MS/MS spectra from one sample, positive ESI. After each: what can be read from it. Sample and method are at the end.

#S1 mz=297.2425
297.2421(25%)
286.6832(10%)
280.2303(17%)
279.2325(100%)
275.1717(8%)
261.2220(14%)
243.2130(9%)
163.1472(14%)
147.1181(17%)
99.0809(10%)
Ion formula C18H33O3+; adduct and structure open. A better scan would help confirm this. tR 7.9 min.
Assigned peaks: m/z 99.0809 C6H11O+ (C12H22O2 lost); m/z 147.1181 C11H15+ (C7H18O3 lost); m/z 163.1472 C12H19+ (C6H14O3 lost); m/z 261.2220 C18H29O+ (2 H2O lost); m/z 279.2325 C18H31O2+ (H2O lost); m/z 297.2421 precursor

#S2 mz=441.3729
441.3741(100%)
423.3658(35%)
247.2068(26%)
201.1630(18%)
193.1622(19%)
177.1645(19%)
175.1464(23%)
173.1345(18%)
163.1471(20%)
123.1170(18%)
Ion formula C30H49O2+; adduct and structure open. tR 8.0 min.
Assigned peaks: m/z 123.1170 C9H15+; m/z 163.1471 C12H19+; m/z 177.1645 C13H21+; m/z 201.1630 C15H21+; m/z 247.2068 C17H27O+ (C13H22O lost); m/z 441.3741 precursor
Possible structures for C30H48O2 [M+H]+ (probability): Canophyllal, CC1C(=O)CCC2C1(C)CCC1C2(C)CCC2(C)C3CC(C)(C)CCC3(C=O)CCC12C, p=7%; Soyaspongenol C, CC1(C)C=CC2(C)CCC3(C)C(=CCC4C5(C)CCC(O)C(C)(CO)C5CCC43C)C2C1, p=5%; something else, p=88%

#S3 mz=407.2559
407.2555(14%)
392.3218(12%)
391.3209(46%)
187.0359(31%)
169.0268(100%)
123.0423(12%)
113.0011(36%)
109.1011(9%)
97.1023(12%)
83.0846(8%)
Tentative composition C20H40O6P+. tR 8.0 min.
Assigned peaks: m/z 83.0846 C6H11+; m/z 97.1023 C7H13+; m/z 109.1011 C8H13+; m/z 113.0011 CH6O4P+; m/z 169.0268 C4H10O5P+; m/z 187.0359 C4H12O6P+; m/z 407.2555 precursor

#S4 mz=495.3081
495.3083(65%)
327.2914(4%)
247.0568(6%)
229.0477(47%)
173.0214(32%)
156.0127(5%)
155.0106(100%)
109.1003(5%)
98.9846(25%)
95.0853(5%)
C24H48O8P+; most likely C24H47O8P as [M+H]+. No structure assigned. Class: Glycerophospholipids. tR 8.0 min.
Assigned peaks: m/z 95.0853 C7H11+; m/z 98.9846 H4O4P+; m/z 109.1003 C8H13+; m/z 155.0106 C3H8O5P+; m/z 173.0214 C3H10O6P+; m/z 247.0568 C6H16O8P+; m/z 327.2914 C20H39O3+ (C4H9O5P lost); m/z 495.3083 precursor

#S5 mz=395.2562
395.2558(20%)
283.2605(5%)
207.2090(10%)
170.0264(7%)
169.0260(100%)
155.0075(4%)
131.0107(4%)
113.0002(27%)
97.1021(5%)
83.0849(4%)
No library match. Formula candidates: C19H40O6P+, score 0.45. Fragments with one fitting formula: 97.1021 C7H13+. tR 8.0 min.

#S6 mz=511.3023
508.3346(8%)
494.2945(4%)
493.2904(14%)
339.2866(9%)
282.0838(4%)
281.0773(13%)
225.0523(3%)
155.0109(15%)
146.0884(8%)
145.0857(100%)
Tentative composition C24H48O9P+. tR 8.0 min.
Assigned peaks: m/z 145.0857 C7H13O3+; m/z 155.0109 C3H8O5P+; m/z 281.0773 C10H18O7P+; m/z 339.2866 C21H39O3+ (C3H9O6P lost); m/z 493.2904 C24H46O8P+ (H2O lost)

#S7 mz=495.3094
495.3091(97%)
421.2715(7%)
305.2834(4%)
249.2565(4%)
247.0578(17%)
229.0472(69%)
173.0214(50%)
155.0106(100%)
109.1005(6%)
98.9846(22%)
Likely the lipid LPG O-18:2 (C24H47O8P, [M+H]+). tR 8.0 min.
Assigned peaks: m/z 98.9846 H4O4P+; m/z 109.1005 C8H13+; m/z 155.0106 C3H8O5P+; m/z 173.0214 C3H10O6P+; m/z 229.0472 C6H14O7P+; m/z 247.0578 C6H16O8P+; m/z 249.2565 C18H33+; m/z 305.2834 C21H37O+ (C3H11O7P lost); m/z 421.2715 C21H42O6P+ (C3H6O2 lost); m/z 495.3091 precursor

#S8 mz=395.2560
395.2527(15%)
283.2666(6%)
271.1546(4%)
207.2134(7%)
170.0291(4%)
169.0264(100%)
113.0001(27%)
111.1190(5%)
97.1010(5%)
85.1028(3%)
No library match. Formula candidates: C19H40O6P+, score 0.49. Fragments with one fitting formula: 97.1010 C7H13+. tR 8.0 min.

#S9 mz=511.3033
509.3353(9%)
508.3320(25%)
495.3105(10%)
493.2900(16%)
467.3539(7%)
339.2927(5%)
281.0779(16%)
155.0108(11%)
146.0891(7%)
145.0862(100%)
Tentative composition C24H48O9P+. tR 8.1 min.
Assigned peaks: m/z 145.0862 C7H13O3+; m/z 155.0108 C3H8O5P+; m/z 281.0779 C10H18O7P+; m/z 493.2900 C24H46O8P+ (H2O lost)

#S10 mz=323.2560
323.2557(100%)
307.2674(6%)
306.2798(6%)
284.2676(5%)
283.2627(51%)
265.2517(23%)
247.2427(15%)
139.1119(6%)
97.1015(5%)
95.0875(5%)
Tentative composition C18H36NaO3+. tR 8.2 min.
Assigned peaks: m/z 97.1015 C7H13+; m/z 139.1119 C9H15O+ (C9H21NaO2 lost); m/z 247.2427 C18H31+ (H5NaO3 lost); m/z 283.2627 C18H35O2+ (HNaO lost); m/z 323.2557 precursor

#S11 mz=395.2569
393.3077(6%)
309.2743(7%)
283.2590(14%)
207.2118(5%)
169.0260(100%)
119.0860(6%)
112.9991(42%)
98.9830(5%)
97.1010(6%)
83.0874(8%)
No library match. Formula candidates: C19H40O6P+, score 0.36. Fragments with one fitting formula: 119.0860 C9H11+, 97.1010 C7H13+. tR 8.2 min.

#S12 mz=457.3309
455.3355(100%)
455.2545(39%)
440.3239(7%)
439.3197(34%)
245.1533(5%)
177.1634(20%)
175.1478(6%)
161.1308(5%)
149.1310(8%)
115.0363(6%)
Tentative composition C29H45O4+. Some main peaks are unassigned, so the spectrum may be mixed. tR 8.2 min.

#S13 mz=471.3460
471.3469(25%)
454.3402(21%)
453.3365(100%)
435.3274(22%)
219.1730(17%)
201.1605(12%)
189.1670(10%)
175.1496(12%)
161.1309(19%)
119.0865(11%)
C30H47O4+; most likely C30H46O4 as [M+H]+. No structure assigned. tR 8.2 min.
Assigned peaks: m/z 119.0865 C9H11+; m/z 219.1730 C15H23O+; m/z 435.3274 C30H43O2+ (2 H2O lost); m/z 453.3365 C30H45O3+ (H2O lost); m/z 471.3469 precursor
Possible structures for C30H46O4 [M+H]+ (probability): C=C(C)C1CCC2(C(=O)O)CCC3(C)C(CCC4C5(C)CCC(=O)C(C)(C)C5C(O)CC43C)C12, p=7%; Gypsogenin, CC1(C)CCC2(C(=O)O)CCC3(C)C(=CCC4C5(C)CCC(O)C(C)(C=O)C5CCC43C)C2C1, p=5%; 28-Hydroxy-3-oxoolean-12-en-29-oic acid, CC1(C(=O)O)CCC2(CO)CCC3(C)C(=CCC4C5(C)CCC(=O)C(C)(C)C5CCC43C)C2C1, p=3%; something else, p=85%

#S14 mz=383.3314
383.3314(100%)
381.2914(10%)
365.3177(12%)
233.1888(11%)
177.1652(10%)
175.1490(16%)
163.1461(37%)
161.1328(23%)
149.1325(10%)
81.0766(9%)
Ion formula C27H43O+; adduct and structure open. A better scan would help confirm this. tR 8.3 min.

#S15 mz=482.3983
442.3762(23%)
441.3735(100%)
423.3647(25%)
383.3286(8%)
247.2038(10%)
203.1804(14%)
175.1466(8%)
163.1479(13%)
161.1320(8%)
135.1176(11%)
Tentative composition C32H52NO2+. Another ion of the same compound would help confirm this. tR 8.3 min.
Assigned peaks: m/z 135.1176 C10H15+; m/z 161.1320 C12H17+; m/z 163.1479 C12H19+; m/z 175.1466 C13H19+; m/z 203.1804 C15H23+; m/z 247.2038 C17H27O+; m/z 383.3286 C27H43O+ (C5H9NO lost); m/z 423.3647 C30H47O+ (C2H5NO lost); m/z 441.3735 C30H49O2+ (C2H3N lost)

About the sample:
Source: Mus musculus
Instrument: maXis
Material: cecum
Treatment: control with PIC
Dataset: CalTech murine model autism study
Tags: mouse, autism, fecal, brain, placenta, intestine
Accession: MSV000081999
